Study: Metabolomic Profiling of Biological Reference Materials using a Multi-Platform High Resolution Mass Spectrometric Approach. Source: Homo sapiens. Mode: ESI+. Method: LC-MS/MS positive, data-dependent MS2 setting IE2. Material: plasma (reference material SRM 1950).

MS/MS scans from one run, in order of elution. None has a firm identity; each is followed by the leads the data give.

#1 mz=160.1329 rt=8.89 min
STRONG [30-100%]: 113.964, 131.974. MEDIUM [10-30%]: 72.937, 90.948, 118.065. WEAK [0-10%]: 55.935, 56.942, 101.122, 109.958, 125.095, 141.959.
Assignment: Tentative composition C8H18NO2+. Much of the strong signal is not assigned to this ion.

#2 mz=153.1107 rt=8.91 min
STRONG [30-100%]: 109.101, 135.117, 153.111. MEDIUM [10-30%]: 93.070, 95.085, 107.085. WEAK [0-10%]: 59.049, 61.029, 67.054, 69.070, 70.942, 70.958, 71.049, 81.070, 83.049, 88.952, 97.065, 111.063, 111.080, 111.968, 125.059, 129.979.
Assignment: Not annotated.

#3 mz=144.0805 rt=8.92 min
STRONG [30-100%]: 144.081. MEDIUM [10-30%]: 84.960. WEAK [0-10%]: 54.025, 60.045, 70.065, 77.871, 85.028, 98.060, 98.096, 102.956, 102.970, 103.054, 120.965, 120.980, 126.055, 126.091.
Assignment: Composition C10H10N+; not identified further. This ion alone may not settle the call.
